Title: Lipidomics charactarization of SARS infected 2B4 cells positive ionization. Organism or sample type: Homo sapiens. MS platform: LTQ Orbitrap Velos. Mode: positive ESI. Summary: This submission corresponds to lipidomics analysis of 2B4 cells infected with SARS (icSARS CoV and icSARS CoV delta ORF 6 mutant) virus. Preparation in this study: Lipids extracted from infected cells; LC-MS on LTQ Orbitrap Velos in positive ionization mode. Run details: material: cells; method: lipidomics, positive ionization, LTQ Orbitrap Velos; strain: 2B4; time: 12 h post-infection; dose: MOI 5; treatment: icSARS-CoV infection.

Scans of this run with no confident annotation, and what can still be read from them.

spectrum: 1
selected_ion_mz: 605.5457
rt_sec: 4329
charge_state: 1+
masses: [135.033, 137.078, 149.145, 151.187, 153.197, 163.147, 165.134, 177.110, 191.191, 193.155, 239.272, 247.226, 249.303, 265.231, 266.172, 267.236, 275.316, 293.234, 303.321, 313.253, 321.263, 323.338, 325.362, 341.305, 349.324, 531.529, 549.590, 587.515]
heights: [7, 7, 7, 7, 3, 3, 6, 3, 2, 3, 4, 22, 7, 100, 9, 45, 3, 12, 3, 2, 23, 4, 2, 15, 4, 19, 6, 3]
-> Composition C39H73O4+; not identified further. A better scan would help confirm this.

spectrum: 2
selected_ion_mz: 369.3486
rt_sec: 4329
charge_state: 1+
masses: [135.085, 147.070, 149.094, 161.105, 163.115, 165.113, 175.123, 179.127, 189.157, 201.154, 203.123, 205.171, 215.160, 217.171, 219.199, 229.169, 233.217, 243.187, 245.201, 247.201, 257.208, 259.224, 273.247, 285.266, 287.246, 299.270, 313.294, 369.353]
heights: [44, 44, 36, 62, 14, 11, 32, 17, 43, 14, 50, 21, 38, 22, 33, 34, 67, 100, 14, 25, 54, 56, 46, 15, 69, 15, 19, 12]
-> Composition C27H45+; not identified further. A better scan would help confirm this. Some main peaks are unassigned, so the spectrum may be mixed.

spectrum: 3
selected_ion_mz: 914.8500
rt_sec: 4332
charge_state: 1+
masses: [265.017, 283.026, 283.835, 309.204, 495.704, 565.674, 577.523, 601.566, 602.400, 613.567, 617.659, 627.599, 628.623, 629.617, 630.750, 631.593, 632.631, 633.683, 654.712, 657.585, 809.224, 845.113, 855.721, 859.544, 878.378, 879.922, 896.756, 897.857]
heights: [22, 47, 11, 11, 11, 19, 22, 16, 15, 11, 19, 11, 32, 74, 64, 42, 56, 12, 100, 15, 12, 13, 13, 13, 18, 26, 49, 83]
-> Ion formula probably C59H112NO5+. This ion alone may not settle the call.

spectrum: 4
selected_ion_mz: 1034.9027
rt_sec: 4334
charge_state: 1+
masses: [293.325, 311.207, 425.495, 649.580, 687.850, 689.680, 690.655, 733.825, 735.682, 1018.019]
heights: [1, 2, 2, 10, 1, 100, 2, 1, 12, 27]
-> Ion formula probably C67H120NO6+.
Peak assignments: 735.682: C47H91O5+ | 689.680: C49H87N+•

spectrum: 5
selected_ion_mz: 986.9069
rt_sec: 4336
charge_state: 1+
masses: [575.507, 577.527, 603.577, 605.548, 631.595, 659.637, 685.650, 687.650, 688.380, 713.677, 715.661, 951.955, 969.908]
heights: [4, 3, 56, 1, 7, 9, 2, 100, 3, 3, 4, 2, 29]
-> Ion formula probably C63H120NO6+.
Peak assignments: 969.908: C63H119NO5+• | 687.650: C45H85NO3+•

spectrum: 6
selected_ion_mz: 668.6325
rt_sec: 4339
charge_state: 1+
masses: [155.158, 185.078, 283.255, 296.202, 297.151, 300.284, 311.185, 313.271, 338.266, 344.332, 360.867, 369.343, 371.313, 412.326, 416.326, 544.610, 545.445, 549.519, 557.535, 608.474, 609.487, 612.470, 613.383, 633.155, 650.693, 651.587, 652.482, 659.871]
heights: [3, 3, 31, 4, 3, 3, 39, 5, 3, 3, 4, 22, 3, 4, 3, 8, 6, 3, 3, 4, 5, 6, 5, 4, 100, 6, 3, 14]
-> Ion formula probably C45H82NO2+. A better scan would help confirm this. Some main peaks are unassigned, so the spectrum may be mixed.

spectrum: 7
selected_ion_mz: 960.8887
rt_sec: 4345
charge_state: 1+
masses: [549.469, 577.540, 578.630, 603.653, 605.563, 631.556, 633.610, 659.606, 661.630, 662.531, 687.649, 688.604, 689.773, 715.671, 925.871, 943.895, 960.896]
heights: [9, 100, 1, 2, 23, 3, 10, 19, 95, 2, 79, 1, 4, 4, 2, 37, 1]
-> Ion formula probably C61H118NO6+. A better scan would help confirm this.

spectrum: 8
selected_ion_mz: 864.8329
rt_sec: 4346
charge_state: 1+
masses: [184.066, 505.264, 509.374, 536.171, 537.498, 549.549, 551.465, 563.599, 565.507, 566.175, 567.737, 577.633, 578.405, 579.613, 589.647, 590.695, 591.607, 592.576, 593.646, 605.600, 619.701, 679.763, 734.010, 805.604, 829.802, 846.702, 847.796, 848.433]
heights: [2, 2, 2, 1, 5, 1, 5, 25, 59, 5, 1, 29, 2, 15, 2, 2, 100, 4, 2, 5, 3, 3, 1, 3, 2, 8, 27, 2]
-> Ion formula probably C55H110NO5+.

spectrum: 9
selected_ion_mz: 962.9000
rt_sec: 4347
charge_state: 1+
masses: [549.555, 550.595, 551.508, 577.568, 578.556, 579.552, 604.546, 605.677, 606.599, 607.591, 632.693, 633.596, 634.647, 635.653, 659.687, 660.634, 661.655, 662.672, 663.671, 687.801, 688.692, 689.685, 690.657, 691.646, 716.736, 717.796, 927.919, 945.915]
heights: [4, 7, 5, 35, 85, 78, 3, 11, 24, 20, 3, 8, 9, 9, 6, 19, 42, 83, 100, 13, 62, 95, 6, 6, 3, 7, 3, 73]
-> Ion formula probably C61H120NO6+. A better scan would help confirm this.

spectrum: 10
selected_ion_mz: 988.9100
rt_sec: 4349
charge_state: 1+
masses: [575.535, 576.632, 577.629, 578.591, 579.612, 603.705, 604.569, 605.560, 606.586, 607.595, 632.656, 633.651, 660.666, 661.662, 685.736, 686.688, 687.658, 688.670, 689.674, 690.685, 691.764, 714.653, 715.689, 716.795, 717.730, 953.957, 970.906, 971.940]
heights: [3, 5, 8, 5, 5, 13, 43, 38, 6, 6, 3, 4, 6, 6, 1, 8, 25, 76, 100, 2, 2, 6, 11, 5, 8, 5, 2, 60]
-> Ion formula probably C63H120NO6+. The selected precursor is its M+2 isotope peak.

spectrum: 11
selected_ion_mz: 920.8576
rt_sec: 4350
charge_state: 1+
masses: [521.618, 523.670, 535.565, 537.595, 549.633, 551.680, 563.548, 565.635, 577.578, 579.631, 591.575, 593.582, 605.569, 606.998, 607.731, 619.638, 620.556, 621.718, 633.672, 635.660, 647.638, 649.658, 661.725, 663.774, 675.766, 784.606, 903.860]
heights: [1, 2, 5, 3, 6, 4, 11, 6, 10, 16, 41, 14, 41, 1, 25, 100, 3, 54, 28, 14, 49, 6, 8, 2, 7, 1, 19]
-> Ion formula probably C58H114NO6+. Class: Glycerolipids.
Peak assignments: 619.638: C42H83O2+ | 593.582: C39H77O3+ | 549.633: C39H81+

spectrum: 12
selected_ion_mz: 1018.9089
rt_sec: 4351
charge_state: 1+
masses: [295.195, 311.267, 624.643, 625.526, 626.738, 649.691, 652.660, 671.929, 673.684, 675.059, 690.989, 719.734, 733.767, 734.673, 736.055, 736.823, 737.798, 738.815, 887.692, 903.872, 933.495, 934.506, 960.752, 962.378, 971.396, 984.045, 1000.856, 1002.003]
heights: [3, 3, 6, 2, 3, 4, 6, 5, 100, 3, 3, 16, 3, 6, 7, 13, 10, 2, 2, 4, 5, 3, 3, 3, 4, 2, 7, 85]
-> Ion formula probably C67H120NO5+. This ion alone may not settle the call.

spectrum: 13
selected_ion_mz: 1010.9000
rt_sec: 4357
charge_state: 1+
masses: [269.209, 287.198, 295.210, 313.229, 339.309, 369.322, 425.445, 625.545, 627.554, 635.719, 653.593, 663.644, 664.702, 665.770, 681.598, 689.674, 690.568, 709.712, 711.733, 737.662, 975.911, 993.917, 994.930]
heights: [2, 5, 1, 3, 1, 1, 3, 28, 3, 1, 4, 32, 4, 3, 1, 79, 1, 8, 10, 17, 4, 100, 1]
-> Ion formula probably C65H120NO6+. A better scan would help confirm this.

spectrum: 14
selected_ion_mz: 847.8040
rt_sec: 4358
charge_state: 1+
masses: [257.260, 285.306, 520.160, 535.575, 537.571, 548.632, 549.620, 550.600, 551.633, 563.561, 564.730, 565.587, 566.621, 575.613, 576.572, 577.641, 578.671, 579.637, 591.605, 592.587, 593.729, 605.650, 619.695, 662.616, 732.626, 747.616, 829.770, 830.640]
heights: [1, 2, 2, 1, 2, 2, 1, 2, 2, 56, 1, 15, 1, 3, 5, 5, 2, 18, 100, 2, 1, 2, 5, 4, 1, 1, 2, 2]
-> Ion formula probably C55H107O5+.
Peak assignments: 591.605: C40H79O2+ | 565.587: C38H77O2+

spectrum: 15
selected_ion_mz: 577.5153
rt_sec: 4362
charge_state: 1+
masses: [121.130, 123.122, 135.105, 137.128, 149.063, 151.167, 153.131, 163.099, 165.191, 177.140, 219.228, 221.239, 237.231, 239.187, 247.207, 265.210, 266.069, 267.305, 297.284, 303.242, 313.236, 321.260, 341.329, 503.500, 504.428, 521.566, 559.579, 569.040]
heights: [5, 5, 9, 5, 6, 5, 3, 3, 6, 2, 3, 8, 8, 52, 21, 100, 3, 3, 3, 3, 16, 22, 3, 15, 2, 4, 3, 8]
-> Ion formula probably C37H69O4+.
